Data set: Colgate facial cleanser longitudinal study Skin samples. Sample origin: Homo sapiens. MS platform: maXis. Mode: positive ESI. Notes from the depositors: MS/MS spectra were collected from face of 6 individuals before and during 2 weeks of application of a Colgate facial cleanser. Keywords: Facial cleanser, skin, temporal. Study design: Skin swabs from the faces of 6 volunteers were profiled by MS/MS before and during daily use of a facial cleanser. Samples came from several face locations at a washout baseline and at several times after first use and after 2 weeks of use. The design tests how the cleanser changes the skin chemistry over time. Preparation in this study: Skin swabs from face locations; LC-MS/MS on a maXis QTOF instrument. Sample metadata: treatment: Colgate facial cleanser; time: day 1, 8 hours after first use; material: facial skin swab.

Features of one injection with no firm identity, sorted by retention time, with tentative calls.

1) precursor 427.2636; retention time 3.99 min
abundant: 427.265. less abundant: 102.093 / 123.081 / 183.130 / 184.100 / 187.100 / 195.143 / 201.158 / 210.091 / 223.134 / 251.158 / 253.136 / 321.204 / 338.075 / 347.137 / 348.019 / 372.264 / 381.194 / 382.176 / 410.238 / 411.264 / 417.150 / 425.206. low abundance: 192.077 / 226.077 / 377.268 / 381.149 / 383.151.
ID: Precursor loses NH3 to 410.238. Fragments with one fitting formula: 123.081 C8H11O+.

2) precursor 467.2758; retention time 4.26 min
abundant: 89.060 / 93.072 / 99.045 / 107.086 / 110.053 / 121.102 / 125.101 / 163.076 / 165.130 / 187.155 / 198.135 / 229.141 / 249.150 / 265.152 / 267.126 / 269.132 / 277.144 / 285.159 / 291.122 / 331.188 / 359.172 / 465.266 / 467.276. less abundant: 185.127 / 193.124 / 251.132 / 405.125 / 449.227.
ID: Fragments with one fitting formula: 121.102 C9H13+, 107.086 C8H11+, 89.060 C4H9O2+. Commonly read as 89.060 (polyethylene glycol unit), though other structures fit.

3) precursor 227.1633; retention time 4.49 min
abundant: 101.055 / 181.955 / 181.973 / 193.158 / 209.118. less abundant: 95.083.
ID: Best ion formula, uncertain: C13H23O3+. A better scan would help confirm this.

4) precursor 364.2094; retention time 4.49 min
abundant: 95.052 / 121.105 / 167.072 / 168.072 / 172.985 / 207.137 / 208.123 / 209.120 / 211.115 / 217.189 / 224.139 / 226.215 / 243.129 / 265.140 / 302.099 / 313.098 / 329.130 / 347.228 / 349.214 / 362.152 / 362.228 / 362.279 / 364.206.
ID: Best ion formula, uncertain: C18H31NNaO5+. This ion alone may not settle the call.

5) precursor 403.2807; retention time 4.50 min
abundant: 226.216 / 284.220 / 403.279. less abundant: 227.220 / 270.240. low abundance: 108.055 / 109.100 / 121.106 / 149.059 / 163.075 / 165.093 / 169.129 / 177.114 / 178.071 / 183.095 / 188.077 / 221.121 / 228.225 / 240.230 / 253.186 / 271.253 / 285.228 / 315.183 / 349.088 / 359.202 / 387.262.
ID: Ion C20H39N2O6+, likely [M+H]+ of C20H38N2O6; structure open.
Peaks: 226.216 C14H28NO+; 270.240 C16H32NO2+; 284.220 C16H30NO3+; 403.279 C20H39N2O6+ precursor
Chance of each structure for C20H38N2O6 [M+H]+: CCCCCCCCCCCC(=O)N(CCO)CCN(CC(=O)O)CC(=O)O (28%); CCCCCCCCCCCC(=O)NCCN(CCOCC(=O)O)CC(=O)O (8%); not listed (64%)

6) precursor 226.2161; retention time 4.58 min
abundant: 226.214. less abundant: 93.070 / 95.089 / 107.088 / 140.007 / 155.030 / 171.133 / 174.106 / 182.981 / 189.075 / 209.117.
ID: Best ion formula, uncertain: C14H28NO+. A better scan would help confirm this.

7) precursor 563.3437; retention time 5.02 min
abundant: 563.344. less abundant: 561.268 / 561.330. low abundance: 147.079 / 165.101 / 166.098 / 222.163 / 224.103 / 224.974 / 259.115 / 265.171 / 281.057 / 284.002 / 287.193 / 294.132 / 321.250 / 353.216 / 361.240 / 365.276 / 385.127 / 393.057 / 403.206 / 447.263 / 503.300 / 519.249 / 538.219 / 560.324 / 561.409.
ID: Best ion formula, uncertain: C26H52NaO11+. This ion alone may not settle the call.

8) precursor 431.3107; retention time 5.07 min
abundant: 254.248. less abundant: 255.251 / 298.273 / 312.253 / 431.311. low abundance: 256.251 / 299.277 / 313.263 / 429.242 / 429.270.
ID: Tentatively CCCCCCCCCCCCCC(=O)N(CCO)CCN(CC(=O)O)CC(=O)O or a related isomer (C22H42N2O6, [M+H]+). Class: Carboxylic acids and derivatives. A better scan would help confirm this.
Peaks: 254.248 C16H32NO+; 298.273 C18H36NO2+; 312.253 C18H34NO3+; 313.263 C21H33N2+; 431.311 C22H43N2O6+ precursor
Chance of each structure for C22H42N2O6 [M+H]+: CCCCCCCCCCCCCC(=O)N(CCO)CCN(CC(=O)O)CC(=O)O (62%); not listed (38%)

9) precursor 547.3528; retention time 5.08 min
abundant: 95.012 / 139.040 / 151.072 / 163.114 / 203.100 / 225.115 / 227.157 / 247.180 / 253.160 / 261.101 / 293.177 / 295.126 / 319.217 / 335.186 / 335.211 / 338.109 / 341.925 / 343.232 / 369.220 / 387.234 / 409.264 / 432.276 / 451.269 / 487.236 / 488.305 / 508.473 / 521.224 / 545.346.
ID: Fragments with one fitting formula: 95.012 C5H3O2+.

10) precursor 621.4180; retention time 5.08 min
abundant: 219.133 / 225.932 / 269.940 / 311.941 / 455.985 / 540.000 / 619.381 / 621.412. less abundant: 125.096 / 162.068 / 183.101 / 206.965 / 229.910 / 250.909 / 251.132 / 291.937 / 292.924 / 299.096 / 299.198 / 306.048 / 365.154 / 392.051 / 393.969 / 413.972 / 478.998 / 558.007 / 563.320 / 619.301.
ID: Composition C30H62NaO11+; not identified further. This ion alone may not settle the call. Some main peaks are unassigned, so the spectrum may be mixed.

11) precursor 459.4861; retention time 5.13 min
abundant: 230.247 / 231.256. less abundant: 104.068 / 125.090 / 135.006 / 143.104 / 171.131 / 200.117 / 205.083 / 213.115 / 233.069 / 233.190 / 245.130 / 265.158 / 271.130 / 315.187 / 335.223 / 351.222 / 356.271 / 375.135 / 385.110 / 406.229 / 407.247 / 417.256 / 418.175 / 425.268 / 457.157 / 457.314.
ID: Best ion formula, uncertain: C28H63N2O2+. A better scan would help confirm this.

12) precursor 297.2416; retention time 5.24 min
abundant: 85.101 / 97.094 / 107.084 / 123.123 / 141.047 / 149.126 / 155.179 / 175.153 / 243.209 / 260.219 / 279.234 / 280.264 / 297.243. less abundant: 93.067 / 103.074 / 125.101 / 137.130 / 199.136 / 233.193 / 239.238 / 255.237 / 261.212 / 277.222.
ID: Ion C18H33O3+, likely [M+H]+ of C18H32O3; structure open.

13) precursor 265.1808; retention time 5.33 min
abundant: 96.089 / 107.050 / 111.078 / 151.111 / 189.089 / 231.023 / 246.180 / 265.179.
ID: Best ion formula, uncertain: C16H25O3+. A better scan would help confirm this.

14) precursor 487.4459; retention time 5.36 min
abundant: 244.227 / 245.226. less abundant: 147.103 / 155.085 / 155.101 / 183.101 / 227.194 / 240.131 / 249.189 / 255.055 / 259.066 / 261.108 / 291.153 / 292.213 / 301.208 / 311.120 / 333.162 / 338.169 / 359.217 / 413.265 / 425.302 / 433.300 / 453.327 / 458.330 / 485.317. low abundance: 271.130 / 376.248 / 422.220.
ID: Best ion formula, uncertain: C28H59N2O4+.
Peaks: 147.103 C7H15O3+; 155.085 C12H11+; 183.101 C10H15O3+; 244.227 C14H30NO2+; 245.226 C18H29+

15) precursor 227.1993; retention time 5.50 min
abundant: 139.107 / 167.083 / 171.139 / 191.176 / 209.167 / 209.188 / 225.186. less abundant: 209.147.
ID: Composition C14H27O2+; not identified further. A better scan would help confirm this.

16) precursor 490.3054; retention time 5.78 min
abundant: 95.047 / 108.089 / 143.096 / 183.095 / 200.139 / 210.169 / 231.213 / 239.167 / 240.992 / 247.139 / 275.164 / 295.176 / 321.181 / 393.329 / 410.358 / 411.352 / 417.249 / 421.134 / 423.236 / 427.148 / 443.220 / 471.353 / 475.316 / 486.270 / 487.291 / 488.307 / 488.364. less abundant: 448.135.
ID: Composition C21H48NO9S+; not identified further. A better scan would help confirm this. Some main peaks are unassigned, so the spectrum may be mixed.

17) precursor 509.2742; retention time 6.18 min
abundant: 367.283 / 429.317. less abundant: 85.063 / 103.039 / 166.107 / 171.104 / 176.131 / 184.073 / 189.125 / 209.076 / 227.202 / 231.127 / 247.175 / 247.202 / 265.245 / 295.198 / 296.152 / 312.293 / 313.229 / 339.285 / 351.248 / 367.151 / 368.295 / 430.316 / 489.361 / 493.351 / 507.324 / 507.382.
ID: Tentatively C12-alkyl-5-ethoxy-sulfate, CCCCCCCCCCCCOCCOCCOCCOCCOCCOS(=O)(=O)O or a related isomer (C22H46O9S, [M+Na]+). Class: Organic sulfuric acids and derivatives. A better scan would help confirm this.
Peaks: 103.039 C4H7O3+; 227.202 C14H27O2+; 339.285 C19H40NaO3+; 367.283 C20H40NaO4+; 429.317 C22H46NaO6+
Chance of each structure for C22H46O9S [M+Na]+: C12-alkyl-5-ethoxy-sulfate, CCCCCCCCCCCCOCCOCCOCCOCCOCCOS(=O)(=O)O (62%); not listed (38%)

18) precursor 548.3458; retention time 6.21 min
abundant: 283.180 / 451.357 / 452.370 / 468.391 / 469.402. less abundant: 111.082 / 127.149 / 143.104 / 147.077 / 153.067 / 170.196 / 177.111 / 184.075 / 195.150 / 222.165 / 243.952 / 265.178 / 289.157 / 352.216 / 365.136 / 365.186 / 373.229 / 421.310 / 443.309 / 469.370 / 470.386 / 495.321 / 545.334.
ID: Best ion formula, uncertain: C24H54NO10S+. This ion alone may not settle the call.

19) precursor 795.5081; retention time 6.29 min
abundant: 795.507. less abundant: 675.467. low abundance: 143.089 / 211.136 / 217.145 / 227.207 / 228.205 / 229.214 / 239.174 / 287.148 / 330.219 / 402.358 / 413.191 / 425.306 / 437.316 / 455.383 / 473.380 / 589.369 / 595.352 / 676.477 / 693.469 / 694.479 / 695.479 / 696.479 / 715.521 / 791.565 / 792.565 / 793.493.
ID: Best ion formula, uncertain: C38H76NaO15+. This ion alone may not settle the call.
